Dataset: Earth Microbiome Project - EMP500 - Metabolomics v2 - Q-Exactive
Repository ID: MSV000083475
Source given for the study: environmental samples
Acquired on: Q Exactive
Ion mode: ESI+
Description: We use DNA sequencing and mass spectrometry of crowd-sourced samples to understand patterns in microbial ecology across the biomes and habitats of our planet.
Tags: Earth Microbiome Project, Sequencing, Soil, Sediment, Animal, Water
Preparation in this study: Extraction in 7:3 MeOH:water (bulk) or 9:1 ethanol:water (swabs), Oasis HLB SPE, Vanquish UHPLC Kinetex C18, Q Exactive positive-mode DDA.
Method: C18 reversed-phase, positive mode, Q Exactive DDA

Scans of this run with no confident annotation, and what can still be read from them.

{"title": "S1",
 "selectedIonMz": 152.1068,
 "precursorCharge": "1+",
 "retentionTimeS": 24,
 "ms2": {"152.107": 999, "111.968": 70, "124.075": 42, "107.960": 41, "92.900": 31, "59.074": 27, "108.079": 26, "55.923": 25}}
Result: Tentative composition C9H14NO+.

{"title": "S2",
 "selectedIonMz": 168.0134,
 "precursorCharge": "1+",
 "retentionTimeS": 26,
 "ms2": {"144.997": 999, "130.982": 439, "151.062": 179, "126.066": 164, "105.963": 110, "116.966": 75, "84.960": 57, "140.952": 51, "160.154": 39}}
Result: Unknown.

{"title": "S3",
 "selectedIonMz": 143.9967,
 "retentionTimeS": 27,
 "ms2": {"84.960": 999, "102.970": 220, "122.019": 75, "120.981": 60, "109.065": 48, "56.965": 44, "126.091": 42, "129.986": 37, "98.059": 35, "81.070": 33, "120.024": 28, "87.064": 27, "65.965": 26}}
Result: Likely inorganic or metal-containing ion. Confidence 0.80.

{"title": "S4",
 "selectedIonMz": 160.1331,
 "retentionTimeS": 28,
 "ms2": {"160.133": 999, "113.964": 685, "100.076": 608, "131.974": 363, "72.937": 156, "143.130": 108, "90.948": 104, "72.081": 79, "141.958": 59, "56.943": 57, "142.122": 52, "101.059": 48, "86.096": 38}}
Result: Ion formula C8H18NO2+; adduct and structure open. A better scan would help confirm this.

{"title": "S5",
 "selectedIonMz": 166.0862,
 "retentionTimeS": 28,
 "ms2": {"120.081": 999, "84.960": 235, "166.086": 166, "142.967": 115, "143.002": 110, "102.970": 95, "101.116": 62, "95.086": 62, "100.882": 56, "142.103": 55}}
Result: Ion C9H12NO2+, likely [M+H]+ of C9H11NO2; structure open. A better scan would help confirm this. Confidence 0.91.
Peaks:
m/z 95.086 C7H11+ (loss of C2HNO2)
m/z 120.081 C8H10N+ (loss of CH2O2)
m/z 166.086 C9H12NO2+ (precursor)
Ranked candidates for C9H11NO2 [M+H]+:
Phenylalanine, NC(Cc1ccccc1)C(=O)O (19%)
none of these (81%)

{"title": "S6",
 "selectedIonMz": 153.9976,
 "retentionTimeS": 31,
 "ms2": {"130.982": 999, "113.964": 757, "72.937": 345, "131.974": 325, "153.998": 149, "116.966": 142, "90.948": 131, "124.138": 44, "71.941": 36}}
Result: Likely inorganic or metal-containing ion. Confidence 0.80.

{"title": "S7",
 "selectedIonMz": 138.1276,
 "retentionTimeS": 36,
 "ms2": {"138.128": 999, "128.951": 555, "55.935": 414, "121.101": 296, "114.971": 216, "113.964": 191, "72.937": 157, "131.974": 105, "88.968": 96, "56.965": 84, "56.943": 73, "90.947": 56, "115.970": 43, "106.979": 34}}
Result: Ion formula C9H16N+; adduct and structure open. A better scan would help confirm this. Much of the strong signal is not assigned to this ion.

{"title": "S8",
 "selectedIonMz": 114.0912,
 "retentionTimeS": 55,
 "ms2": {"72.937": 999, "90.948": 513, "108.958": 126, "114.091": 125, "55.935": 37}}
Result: Tentative composition C6H12NO+. Much of the strong signal is not assigned to this ion.
